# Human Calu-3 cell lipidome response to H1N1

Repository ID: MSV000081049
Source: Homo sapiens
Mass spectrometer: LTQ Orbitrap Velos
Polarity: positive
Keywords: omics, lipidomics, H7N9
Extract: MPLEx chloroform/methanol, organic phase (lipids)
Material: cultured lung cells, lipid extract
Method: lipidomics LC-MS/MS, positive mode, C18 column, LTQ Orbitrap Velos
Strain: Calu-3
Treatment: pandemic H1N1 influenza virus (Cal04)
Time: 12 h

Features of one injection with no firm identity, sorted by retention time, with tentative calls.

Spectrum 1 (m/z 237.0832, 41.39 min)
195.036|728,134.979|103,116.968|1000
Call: Likely calcium adduct ion: CaC8H21O3S+. Estimated probability 0.93.

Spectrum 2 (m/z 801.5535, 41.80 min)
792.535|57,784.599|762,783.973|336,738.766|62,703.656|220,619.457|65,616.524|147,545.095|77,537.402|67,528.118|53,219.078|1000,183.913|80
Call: Ion formula probably C48H73N4O6+. Another ion of the same compound would help confirm this.

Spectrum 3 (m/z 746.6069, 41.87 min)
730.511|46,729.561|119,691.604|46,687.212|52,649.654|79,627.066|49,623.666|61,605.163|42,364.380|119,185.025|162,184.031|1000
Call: Ion formula probably C42H85NO7P+. A better scan would help confirm this. Estimated probability 0.76.
Assigned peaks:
185.025 = C7H8NO3P+•
691.604 = C40H84O6P+ (C2HNO lost)

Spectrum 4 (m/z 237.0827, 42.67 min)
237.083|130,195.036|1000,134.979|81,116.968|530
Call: Likely calcium adduct ion: CaC8H21O3S+. Estimated probability 0.93.

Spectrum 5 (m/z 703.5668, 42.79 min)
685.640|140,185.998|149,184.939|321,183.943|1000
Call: Ion formula probably C39H78N2O6P+. The selected precursor is its M+2 isotope peak.

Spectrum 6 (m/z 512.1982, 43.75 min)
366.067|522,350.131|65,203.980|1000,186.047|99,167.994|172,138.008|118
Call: Composition C20H34NO14+; not identified further. A better scan would help confirm this.

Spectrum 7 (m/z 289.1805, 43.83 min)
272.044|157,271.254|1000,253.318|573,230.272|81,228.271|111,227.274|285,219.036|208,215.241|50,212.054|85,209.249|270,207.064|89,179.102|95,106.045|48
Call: Composition C18H25O3+; not identified further. A better scan would help confirm this. Much of the strong signal is not assigned to this ion.

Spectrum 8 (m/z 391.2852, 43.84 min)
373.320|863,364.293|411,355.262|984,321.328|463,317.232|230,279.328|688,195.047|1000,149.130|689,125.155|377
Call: Likely formula C24H38O4 ([M+H]+, ion C24H39O4+).

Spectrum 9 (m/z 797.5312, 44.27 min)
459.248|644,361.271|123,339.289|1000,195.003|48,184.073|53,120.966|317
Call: Ion formula probably C42H79NaO10P+.
Assigned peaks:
195.003 = C3H9NaO6P+
339.289 = C21H39O3+
361.271 = C21H38NaO3+
459.248 = C21H41NaO7P+

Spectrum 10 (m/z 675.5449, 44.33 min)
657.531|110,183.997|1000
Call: Ion formula probably C37H76N2O6P+. A better scan would help confirm this. Much of the strong signal is not assigned to this ion.

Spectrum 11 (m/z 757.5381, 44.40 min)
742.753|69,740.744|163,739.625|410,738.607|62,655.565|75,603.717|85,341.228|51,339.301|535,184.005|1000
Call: Ion formula probably C42H78O9P+. A better scan would help confirm this. Much of the strong signal is not assigned to this ion.

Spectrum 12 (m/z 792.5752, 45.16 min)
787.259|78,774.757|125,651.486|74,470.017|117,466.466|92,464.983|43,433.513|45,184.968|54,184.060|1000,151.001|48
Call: Ion formula probably C42H83NO10P+. Likely class: Glycerophospholipids. Estimated probability 0.70.
Assigned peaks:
184.060 = C8H10NO4+

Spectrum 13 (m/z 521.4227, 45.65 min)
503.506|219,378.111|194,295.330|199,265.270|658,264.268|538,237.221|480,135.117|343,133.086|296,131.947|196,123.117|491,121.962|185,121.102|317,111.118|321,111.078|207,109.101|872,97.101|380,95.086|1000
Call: Small ions: 135.117 C10H15+, 123.117 C9H15+, 109.101 C8H13+, 97.101 C7H13+, 95.086 C7H11+.

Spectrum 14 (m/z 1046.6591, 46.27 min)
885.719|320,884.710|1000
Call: Ion formula probably C52H97NNaO18+. A better scan would help confirm this.

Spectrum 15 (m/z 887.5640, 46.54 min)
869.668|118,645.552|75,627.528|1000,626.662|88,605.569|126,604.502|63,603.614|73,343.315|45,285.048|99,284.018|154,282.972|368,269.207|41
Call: A weak lead: PI 38:4, C47H83O13P, [M+H]+. A better scan would help confirm this. Estimated probability 0.69.
Assigned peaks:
284.018 = C11H8O9+•
605.569 = C43H73O+
